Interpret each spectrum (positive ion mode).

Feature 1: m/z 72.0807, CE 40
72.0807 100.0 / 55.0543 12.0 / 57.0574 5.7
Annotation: C4H10N+; most likely C4H9N as [M+H]+. No structure assigned. Retention 2.1 min.
Candidates, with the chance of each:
  Pyrrolidine, C1CCNC1 as [M+H]+, p=0.12
  1-amino-2-methylpropan-2-ol, CC(C)(O)CN as [M+H-H2O]+, p=0.05
  not listed, p=0.83
Peak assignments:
  55.0543 = C4H7+ (NH3 lost)
  72.0807 = precursor

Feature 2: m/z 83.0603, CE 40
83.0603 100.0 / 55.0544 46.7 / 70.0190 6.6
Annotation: Ion formula C4H7N2+; adduct and structure open. Another ion of the same compound would help confirm this. Retention 2.1 min.

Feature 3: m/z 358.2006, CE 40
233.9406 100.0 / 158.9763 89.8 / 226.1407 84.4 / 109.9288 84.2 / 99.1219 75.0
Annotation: Best ion formula, uncertain: C21H28NO4+. Some main peaks are unassigned, so the spectrum may be mixed. Retention 1.1 min.

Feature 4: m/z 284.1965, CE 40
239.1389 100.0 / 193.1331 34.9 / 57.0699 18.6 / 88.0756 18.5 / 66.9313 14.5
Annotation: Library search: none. Tentative formulas, best first: C14H26N3O3+ (score 0.88, explains 87%). Top candidate: [M+H]+ of C14H25N3O3. If C14H26N3O3+: fragments: 239.1389 C12H19N2O3+, 193.1331 C11H17N2O+, 88.0756 C4H10NO+, 57.0699 C4H9+. Neutral losses: C2H7N to 239.1389, C3H9NO2 to 193.1331. Retention 1.3 min.

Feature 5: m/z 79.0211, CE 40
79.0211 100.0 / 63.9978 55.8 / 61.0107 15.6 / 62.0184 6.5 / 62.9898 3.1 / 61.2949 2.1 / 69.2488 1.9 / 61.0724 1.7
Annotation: [M+H]+ of C2H6OS; probably Dimethyl sulfoxide, C[S+](C)[O-] or a near isomer. Retention 1.1 min.
Candidates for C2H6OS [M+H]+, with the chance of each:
  Dimethyl sulfoxide, C[S+](C)[O-], p=0.45
  not listed, p=0.55
Peak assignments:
  61.0107 = C2H5S+ (H2O lost)
  62.9898 = CH3OS+ (CH4 lost)
  79.0211 = precursor

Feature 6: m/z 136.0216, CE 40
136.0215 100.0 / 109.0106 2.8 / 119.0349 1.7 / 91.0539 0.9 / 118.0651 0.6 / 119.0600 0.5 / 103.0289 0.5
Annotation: Ion formula C7H6NS+; adduct and structure open. Retention 1.3 min.

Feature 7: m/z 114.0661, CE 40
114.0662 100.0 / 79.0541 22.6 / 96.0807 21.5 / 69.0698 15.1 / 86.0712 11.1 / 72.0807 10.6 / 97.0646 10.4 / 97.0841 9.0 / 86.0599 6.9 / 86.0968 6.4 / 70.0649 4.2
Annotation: Ion formula C4H8N3O+; adduct and structure open. This scan alone may not settle the call. The spectrum may be mixed. Retention 2.2 min.

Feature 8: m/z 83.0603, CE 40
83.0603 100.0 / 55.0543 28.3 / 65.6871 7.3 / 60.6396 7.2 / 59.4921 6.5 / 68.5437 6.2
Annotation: Ion formula C4H7N2+; adduct and structure open. This scan alone may not settle the call. Retention 1.1 min.

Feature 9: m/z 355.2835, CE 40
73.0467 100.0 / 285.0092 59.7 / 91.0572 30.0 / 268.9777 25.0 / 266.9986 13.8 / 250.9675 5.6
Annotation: Likely siloxane background ion. The spectrum may be mixed. Retention 1.4 min.

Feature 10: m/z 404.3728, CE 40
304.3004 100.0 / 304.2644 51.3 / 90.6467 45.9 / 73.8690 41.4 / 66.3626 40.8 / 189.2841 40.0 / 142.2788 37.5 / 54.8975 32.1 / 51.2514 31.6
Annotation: Best ion formula, uncertain: C23H50NO4+. Some main peaks are unassigned, so the spectrum may be mixed. Retention 2.2 min.

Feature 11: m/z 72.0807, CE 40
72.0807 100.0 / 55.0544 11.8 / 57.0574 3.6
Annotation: Ion formula C4H10N+; adduct and structure open. Retention 1.1 min.
Peak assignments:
  55.0544 = C4H7+ (NH3 lost)
  72.0807 = precursor

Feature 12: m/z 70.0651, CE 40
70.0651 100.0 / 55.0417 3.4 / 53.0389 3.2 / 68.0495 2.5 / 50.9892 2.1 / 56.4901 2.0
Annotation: C4H8N+; most likely C4H7N as [M+H]+. No structure assigned. Retention 1.0 min.
Candidates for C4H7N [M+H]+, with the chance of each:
  2-methylcycloprop-2-en-1-amine, CC1=CC1N, p=0.23
  2-methylcyclopropen-1-amine, CC1=C(N)C1, p=0.09
  3-methylcyclopropen-1-amine, CC1C=C1N, p=0.08
  not listed, p=0.60
Peak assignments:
  53.0389 = C4H5+ (NH3 lost)
  70.0651 = precursor

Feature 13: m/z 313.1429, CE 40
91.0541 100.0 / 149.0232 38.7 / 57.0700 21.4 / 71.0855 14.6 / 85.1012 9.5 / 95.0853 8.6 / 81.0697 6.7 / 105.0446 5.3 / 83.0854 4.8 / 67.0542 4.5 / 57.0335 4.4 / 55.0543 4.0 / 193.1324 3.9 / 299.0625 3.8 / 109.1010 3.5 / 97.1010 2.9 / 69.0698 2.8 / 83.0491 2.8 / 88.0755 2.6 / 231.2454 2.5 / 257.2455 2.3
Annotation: [M+H]+ of C19H20O4; probably Benzyl butyl phthalate, CCCCOC(=O)c1ccccc1C(=O)OCc1ccccc1 or a near isomer. Retention 1.5 min.
Candidates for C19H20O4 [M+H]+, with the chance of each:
  Benzyl butyl phthalate, CCCCOC(=O)c1ccccc1C(=O)OCc1ccccc1, p=0.35
  not listed, p=0.65
Peak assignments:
  55.0543 = C4H7+
  57.0335 = C3H5O+
  57.0700 = C4H9+
  67.0542 = C5H7+
  71.0855 = C5H11+
  81.0697 = C6H9+
  83.0854 = C6H11+
  85.1012 = C6H13+
  91.0541 = C7H7+
  95.0853 = C7H11+
  149.0232 = C8H5O3+

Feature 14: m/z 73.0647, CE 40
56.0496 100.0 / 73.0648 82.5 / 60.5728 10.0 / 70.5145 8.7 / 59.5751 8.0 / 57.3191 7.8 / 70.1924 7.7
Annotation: Ion formula C4H9O+; adduct and structure open. This scan alone may not settle the call. Retention 1.1 min.

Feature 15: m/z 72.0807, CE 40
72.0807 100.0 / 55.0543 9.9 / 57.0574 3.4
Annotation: C4H10N+; most likely C4H9N as [M+H]+. No structure assigned. Retention 1.0 min.
Candidates, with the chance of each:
  Pyrrolidine, C1CCNC1 as [M+H]+, p=0.12
  1-amino-2-methylpropan-2-ol, CC(C)(O)CN as [M+H-H2O]+, p=0.05
  not listed, p=0.83
Peak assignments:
  55.0543 = C4H7+ (NH3 lost)
  72.0807 = precursor

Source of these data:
MS platform: Thermo Q Exactive HF-X Orbitrap
Sample: run type: pooled QC; method: data-dependent MS/MS, positive mode; material: Brain; chromatography: HILIC; SeQuant ZIC- pHILIC (150 x 2.1mm,5um)
Data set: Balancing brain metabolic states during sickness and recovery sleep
